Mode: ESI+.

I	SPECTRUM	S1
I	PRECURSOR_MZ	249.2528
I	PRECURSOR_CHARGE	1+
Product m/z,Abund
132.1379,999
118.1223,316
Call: By mass alone: 132.1379 C7H18NO+, 118.1223 C6H16NO+. It comes off at 1721 s.

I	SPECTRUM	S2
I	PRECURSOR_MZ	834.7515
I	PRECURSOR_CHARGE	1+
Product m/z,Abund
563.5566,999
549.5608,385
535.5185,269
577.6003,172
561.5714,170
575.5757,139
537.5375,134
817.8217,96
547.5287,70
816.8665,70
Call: Tentative composition C52H100NO6+. This scan alone may not settle the call. It comes off at 1658 s.

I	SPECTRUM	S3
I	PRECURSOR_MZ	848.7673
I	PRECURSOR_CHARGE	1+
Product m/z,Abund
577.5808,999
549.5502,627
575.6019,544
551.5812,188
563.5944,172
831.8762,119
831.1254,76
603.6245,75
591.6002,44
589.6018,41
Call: Composition C53H102NO6+; not identified further. Likely class: Glycerolipids. This scan alone may not settle the call. It comes off at 1670 s.

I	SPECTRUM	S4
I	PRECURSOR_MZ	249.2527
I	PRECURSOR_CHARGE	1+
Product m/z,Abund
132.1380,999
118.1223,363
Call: By mass alone: 132.1380 C7H18NO+, 118.1223 C6H16NO+. It comes off at 1664 s.

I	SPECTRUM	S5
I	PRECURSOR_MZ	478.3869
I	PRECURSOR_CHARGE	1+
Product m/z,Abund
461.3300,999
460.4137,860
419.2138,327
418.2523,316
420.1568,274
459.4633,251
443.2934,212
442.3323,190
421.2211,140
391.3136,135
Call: Tentative composition C29H52NO4+. This scan alone may not settle the call. It comes off at 1727 s.

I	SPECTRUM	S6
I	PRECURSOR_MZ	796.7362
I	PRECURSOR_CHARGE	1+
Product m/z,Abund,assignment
523.5806,999,C36H75O+
551.6071,562,
537.5850,338,
509.5728,65,
495.5682,52,
Call: Composition C49H98NO6+; not identified further. Likely class: Glycerolipids. This scan alone may not settle the call. It comes off at 1663 s.

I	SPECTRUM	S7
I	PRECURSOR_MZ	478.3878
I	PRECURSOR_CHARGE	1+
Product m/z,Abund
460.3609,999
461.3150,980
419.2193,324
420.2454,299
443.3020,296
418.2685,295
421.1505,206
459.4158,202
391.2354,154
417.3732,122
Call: Tentative composition C29H52NO4+. This scan alone may not settle the call. It comes off at 1737 s.

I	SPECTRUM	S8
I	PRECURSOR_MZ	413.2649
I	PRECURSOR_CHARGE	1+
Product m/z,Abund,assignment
301.1432,999,C16H22NaO4+
395.3042,188,
313.1500,174,
353.1977,113,
171.1179,57,C13H15+
189.0934,47,
325.1697,45,
355.2499,44,
Call: Tentative composition C24H38NaO4+. Likely class: Benzene and substituted derivatives. It comes off at 1709 s.

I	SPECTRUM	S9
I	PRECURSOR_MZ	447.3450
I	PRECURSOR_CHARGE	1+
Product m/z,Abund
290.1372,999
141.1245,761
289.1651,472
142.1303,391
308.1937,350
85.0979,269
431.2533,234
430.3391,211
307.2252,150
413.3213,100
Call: Tentative composition C28H47O4+. Some main peaks are unassigned, so the spectrum may be mixed. It comes off at 1726 s.

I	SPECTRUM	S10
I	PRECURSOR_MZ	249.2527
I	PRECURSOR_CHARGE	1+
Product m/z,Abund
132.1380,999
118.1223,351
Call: By mass alone: 132.1380 C7H18NO+, 118.1223 C6H16NO+. It comes off at 1704 s.

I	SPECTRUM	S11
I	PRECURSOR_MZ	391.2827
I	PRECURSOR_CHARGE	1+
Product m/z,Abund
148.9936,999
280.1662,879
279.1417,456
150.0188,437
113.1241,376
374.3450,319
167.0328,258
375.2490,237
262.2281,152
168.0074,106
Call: Tentative composition C24H39O4+. Some main peaks are unassigned, so the spectrum may be mixed. It comes off at 1661 s.

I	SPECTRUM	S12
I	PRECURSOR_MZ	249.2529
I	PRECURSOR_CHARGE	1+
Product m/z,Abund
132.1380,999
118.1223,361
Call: By mass alone: 132.1380 C7H18NO+, 118.1223 C6H16NO+. It comes off at 1740 s.

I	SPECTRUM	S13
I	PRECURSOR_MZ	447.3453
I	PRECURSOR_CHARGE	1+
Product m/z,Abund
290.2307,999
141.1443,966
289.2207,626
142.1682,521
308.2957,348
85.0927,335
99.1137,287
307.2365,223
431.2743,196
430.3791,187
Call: Tentative composition C28H47O4+. This scan alone may not settle the call. Some main peaks are unassigned, so the spectrum may be mixed. It comes off at 1677 s.

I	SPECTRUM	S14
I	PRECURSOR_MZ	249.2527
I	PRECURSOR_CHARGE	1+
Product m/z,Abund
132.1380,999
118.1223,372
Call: By mass alone: 132.1380 C7H18NO+, 118.1223 C6H16NO+. It comes off at 1690 s.

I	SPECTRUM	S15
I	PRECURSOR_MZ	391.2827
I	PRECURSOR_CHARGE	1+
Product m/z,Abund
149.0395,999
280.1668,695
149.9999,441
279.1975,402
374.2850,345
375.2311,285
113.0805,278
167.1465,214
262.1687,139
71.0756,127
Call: Tentative composition C24H39O4+. It comes off at 1695 s.

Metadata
MS platform: LTQ Velos ETD
Run type: blank
Method: LC-MS/MS lipidomics, positive mode
Title: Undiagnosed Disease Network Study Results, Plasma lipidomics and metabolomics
